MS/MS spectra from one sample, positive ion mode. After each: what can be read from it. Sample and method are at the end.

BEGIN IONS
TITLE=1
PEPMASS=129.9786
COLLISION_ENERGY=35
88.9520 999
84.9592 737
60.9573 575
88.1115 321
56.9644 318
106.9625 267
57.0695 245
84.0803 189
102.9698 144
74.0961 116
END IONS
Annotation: Likely inorganic or metal-containing ion. Estimated probability 0.80. The spectrum may be mixed. It comes off at 13.9 min.

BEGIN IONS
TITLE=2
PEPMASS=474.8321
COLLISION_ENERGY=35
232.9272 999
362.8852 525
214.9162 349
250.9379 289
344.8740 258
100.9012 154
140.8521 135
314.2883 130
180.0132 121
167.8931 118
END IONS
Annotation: Likely inorganic or metal-containing ion. Estimated probability 0.80. It comes off at 13.9 min.

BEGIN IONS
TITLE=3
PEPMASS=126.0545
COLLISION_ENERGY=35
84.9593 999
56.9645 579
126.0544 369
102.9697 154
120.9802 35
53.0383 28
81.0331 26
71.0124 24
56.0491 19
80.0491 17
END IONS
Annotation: The ion is C6H8NO2+. Much of the strong signal is not assigned to this ion. The spectrum may be mixed. It comes off at 13.9 min.

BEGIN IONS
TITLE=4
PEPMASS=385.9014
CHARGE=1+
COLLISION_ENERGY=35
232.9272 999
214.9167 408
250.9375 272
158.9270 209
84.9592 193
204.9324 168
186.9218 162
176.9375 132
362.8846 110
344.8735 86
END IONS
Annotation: Likely inorganic or metal-containing ion. Estimated probability 0.80. It comes off at 13.9 min.

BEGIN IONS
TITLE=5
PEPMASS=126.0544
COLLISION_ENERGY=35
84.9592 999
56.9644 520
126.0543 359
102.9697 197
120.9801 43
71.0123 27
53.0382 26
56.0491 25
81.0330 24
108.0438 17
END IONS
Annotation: The ion is C6H8NO2+. A better scan would help confirm this. Much of the strong signal is not assigned to this ion. The spectrum may be mixed. It comes off at 13.9 min.

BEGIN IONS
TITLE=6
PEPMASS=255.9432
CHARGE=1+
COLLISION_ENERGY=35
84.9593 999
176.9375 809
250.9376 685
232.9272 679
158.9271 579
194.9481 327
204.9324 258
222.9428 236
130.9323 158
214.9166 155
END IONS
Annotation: Likely inorganic or metal-containing ion. Estimated probability 0.80. It comes off at 13.9 min.

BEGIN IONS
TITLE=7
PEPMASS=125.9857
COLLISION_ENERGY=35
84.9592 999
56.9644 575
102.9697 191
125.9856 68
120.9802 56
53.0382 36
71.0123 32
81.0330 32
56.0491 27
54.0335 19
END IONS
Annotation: Reads as calcium adduct ion (CaC3H4NO2+). Estimated probability 0.65. It comes off at 13.9 min.

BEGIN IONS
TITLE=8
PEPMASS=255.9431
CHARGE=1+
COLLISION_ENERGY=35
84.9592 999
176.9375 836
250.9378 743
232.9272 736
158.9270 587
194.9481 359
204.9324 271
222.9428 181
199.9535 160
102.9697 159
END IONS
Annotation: Likely inorganic or metal-containing ion. Estimated probability 0.80. It comes off at 13.9 min.

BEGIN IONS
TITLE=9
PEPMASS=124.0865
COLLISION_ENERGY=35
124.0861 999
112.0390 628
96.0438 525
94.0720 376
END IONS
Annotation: The ion is C6H10N3+. A better scan would help confirm this. The spectrum may be mixed. It comes off at 13.9 min.

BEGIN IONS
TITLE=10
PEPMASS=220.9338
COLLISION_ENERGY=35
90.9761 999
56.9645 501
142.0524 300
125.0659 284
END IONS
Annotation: Likely inorganic or metal-containing ion. Estimated probability 0.65. It comes off at 13.9 min.

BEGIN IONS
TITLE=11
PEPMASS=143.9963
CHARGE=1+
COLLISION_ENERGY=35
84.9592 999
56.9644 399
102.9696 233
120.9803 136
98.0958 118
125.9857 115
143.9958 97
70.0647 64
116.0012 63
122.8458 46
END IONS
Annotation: Likely inorganic or metal-containing ion. Estimated probability 0.80. It comes off at 13.9 min.

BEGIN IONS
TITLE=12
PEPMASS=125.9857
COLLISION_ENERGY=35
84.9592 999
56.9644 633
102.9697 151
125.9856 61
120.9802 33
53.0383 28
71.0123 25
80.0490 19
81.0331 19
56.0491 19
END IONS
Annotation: Reads as calcium adduct ion (CaC3H4NO2+). Estimated probability 0.65. It comes off at 13.9 min.

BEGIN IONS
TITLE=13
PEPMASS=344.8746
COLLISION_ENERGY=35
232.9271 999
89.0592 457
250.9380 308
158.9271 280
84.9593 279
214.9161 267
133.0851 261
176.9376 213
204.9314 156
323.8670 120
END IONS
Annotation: Likely inorganic or metal-containing ion. Estimated probability 0.80. It comes off at 13.9 min.

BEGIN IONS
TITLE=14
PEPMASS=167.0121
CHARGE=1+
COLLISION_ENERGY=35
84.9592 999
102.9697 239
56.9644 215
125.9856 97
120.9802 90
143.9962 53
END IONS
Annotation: Reads as calcium adduct ion (CaC5H7N2O2+). Estimated probability 0.89. It comes off at 13.9 min.

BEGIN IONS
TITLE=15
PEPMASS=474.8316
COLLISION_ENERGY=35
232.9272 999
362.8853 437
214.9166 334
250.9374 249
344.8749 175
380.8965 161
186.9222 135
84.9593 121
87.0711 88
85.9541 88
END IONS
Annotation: Likely inorganic or metal-containing ion. Estimated probability 0.80. It comes off at 13.9 min.

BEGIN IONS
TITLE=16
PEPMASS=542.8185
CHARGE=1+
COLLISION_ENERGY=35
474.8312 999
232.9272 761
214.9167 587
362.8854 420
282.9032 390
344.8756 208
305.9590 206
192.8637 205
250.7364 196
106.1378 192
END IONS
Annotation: Likely inorganic or metal-containing ion. Estimated probability 0.80. It comes off at 13.9 min.

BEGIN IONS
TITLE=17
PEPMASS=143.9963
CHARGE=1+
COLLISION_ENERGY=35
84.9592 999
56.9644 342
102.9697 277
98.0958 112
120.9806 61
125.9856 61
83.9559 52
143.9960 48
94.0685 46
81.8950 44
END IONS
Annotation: Likely inorganic or metal-containing ion. Estimated probability 0.80. It comes off at 13.9 min.

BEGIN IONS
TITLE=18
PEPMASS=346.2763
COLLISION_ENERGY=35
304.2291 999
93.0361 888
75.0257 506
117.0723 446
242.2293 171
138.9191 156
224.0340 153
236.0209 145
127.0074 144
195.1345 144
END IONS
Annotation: Neutral losses: C3H6 to 304.2291. Formula candidates: C19H40NO2S+ (score 0.24, explains 45%). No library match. It comes off at 13.9 min.

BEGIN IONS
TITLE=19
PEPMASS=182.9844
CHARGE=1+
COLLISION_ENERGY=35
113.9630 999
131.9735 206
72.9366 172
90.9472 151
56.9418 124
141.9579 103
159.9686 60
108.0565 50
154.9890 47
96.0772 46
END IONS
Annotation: Likely inorganic or metal-containing ion. Estimated probability 0.80. It comes off at 13.9 min.

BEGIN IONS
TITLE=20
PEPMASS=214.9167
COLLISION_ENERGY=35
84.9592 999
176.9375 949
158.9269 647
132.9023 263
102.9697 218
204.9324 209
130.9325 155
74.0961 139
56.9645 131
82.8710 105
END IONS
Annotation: Likely inorganic or metal-containing ion. Estimated probability 0.80. It comes off at 13.9 min.

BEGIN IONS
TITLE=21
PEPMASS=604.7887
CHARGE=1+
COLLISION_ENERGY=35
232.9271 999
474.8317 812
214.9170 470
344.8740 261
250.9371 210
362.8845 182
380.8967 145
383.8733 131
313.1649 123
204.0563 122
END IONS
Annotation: Likely inorganic or metal-containing ion. Estimated probability 0.80. It comes off at 13.9 min.

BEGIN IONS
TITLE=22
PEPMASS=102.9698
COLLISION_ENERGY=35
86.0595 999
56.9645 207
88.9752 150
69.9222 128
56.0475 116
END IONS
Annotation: Neutral losses: CH2O2 to 56.9645. Formula: undetermined. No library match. It comes off at 13.9 min.

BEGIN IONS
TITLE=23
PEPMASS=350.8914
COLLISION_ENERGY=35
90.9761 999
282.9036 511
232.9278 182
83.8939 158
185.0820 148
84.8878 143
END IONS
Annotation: Likely inorganic or metal-containing ion. Estimated probability 0.80. It comes off at 13.9 min.

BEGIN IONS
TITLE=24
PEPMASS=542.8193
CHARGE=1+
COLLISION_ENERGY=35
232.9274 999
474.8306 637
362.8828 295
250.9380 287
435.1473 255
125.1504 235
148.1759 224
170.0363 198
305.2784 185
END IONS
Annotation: Likely inorganic or metal-containing ion. A better scan would help confirm this. Estimated probability 0.78. It comes off at 13.9 min.

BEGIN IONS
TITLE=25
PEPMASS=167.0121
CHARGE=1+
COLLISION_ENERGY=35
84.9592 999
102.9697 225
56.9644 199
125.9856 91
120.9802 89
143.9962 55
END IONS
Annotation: Reads as calcium adduct ion (CaC5H7N2O2+). Estimated probability 0.89. It comes off at 13.9 min.

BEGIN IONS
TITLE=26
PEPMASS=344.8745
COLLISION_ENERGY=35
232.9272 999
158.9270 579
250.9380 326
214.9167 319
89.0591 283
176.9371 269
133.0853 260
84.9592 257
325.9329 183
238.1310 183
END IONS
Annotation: Likely inorganic or metal-containing ion. Estimated probability 0.80. It comes off at 13.9 min.

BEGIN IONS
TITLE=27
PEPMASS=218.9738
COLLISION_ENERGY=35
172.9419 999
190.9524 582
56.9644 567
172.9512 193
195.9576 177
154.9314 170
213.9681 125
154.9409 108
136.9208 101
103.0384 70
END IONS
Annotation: Likely inorganic or metal-containing ion. Estimated probability 0.80. It comes off at 13.9 min.

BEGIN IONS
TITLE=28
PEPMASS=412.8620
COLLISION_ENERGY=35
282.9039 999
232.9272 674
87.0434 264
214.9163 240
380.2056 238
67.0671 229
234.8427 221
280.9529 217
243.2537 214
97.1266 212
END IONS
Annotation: Likely inorganic or metal-containing ion. A better scan would help confirm this. Estimated probability 0.78. It comes off at 13.9 min.

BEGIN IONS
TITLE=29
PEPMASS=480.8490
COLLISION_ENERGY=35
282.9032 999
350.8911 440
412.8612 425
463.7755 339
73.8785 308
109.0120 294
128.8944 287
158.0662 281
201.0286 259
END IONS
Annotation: Likely inorganic or metal-containing ion. Estimated probability 0.65. It comes off at 13.9 min.

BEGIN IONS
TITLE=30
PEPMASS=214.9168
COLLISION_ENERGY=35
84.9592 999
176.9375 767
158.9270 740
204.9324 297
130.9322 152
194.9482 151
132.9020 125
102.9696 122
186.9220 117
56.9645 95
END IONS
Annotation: Likely inorganic or metal-containing ion. Estimated probability 0.80. It comes off at 13.9 min.

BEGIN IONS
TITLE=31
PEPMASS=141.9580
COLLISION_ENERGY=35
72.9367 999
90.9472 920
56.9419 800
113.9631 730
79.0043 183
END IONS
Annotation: Likely inorganic or metal-containing ion. Estimated probability 0.80. It comes off at 13.9 min.

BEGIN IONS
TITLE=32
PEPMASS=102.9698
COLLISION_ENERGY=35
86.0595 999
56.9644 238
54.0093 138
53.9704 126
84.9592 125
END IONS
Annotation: Neutral losses: H2O to 84.9592, CH2O2 to 56.9644. Formula: undetermined. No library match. It comes off at 13.9 min.

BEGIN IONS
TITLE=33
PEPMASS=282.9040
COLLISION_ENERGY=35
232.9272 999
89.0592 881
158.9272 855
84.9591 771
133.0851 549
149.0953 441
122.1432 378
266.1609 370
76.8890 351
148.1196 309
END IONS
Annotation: Likely inorganic or metal-containing ion. Estimated probability 0.80. It comes off at 13.9 min.

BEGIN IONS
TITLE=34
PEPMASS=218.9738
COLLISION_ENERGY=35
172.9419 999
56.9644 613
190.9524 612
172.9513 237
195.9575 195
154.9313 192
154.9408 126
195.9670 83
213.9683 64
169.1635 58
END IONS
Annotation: Likely inorganic or metal-containing ion. Estimated probability 0.80. It comes off at 13.9 min.

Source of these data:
Source: Homo sapiens
MS platform: Obitrap ID-X Tribrid
Decomposition stage: Fresh
Clinical group: deceased body donor
Material: tibial bone
Method: HILIC, positive ESI, metabolomics
Time: 2-10 days (fresh, pre-placement)
Study: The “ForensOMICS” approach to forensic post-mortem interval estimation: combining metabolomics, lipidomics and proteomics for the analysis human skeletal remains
